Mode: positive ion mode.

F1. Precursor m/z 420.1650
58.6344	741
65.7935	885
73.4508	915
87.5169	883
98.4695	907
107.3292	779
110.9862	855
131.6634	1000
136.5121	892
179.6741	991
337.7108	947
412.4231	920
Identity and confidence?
The ion is C21H26NO8+. Another ion of the same compound would help confirm this. Some main peaks are unassigned, so the spectrum may be mixed.

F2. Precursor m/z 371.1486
135.0440	1000 C8H7O2+
151.0751	299 C9H11O2+
201.0907	479 C13H13O2+
203.1068	323 C13H15O2+
231.1022	287 C14H15O3+
277.1220	172 C19H17O2+ (C2H6O4 lost)
282.0886	363 C17H14O4+•
283.0968	290 C17H15O4+ (C4H8O2 lost)
304.1087	321 C20H16O3+•
305.1168	303 C20H17O3+ (CH6O3 lost)
308.1045	155 C19H16O4+•
320.1050	128 C20H16O4+•
323.1277	271 C20H19O4+ (CH4O2 lost)
335.1278	269 C21H19O4+ (2 H2O lost)
Identity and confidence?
Tentatively Planinin, COc1ccc(C2OCC3C(c4ccc5c(c4)OCO5)OCC23)cc1OC (C21H22O6, [M+H]+). Confidence 0.65.
Structure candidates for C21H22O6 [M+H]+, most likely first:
Planinin, COc1ccc(C2OCC3C(c4ccc5c(c4)OCO5)OCC23)cc1OC: 0.65
other: 0.35

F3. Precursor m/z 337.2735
55.0545	511 C4H7+
67.0542	395 C5H7+
69.0699	348 C5H9+
81.0697	322 C6H9+
91.0542	295 C7H7+
93.0699	329 C7H9+
95.0853	370 C7H11+
105.0700	621 C8H9+
107.0856	324 C8H11+
109.1009	243 C8H13+
119.0856	1000 C9H11+
121.1012	144 C9H13+
133.1018	413 C10H13+
147.1162	123 C11H15+
Best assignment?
Likely formula C21H36O3 ([M+H]+, ion C21H37O3+). Confidence 0.76.

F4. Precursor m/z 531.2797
81.0700	374 C6H9+
93.0699	151 C7H9+
95.0856	432 C7H11+
107.0855	1000 C8H11+
109.1012	223 C8H13+
119.0854	145 C9H11+
121.1012	309 C9H13+
125.0961	368 C8H13O+
139.1118	197 C9H15O+
167.1066	885 C10H15O2+
269.1898	178 C19H25O+
271.1692	140 C18H23O2+
287.2003	196 C19H27O2+
315.1954	170
Best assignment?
Tentative composition C26H43O11+. Confidence 0.69.

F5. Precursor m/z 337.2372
81.0700	531 C6H9+
95.0856	638 C7H11+
119.0855	416 C9H11+
131.0854	630 C10H11+
143.0857	473 C11H11+
145.1016	496 C11H13+
157.1014	500 C12H13+
159.1167	688 C12H15+
171.1170	622 C13H15+
173.1321	478 C13H17+
199.1478	1000
225.1631	464 C17H21+
265.1951	461 C20H25+ (H8O4 lost)
283.2064	764 C20H27O+ (3 H2O lost)
What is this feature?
The ion is C20H33O4+. Confidence 1.00.

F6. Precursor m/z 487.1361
83.0493	167 C5H7O+
115.0543	250 C9H7+
131.0854	292 C10H11+
141.0698	1000 C11H9+
155.0854	535 C12H11+
159.0439	404 C10H7O2+
159.0800	427 C11H11O+
169.0647	716 C12H9O+
183.0803	895 C13H11O+
187.0751	686 C12H11O2+
201.0912	406 C13H13O2+
211.0755	367 C14H11O2+
215.0707	259 C13H11O3+
229.0859	305 C14H13O3+
Best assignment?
Tentative composition C22H28ClO10+. Another ion of the same compound would help confirm this. Confidence 0.71.

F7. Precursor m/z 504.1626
91.0542	344 C7H7+
103.0542	257 C8H7+
105.0698	171 C8H9+
115.0542	579 C9H7+
128.0619	298 C10H8+•
129.0697	289 C10H9+
141.0698	1000 C11H9+
142.0776	179 C11H10+•
153.0697	180 C12H9+
155.0853	373 C12H11+
165.0696	158 C13H9+
168.0568	154 C9H11ClN+
169.0642	307 C12H9O+
183.0801	279 C13H11O+
What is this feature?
Likely formula C22H27ClO10 ([M+NH4]+, ion C22H31ClNO10+). This scan alone may not settle the call. Confidence 0.70.
Structure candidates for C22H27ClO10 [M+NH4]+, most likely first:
C=C1C(=O)OC2C1C(OC(=O)C(C)(O)CCl)C(OC(C)=O)C(C(=O)OC)=CCCC1(C)OC21: 0.25
other: 0.75
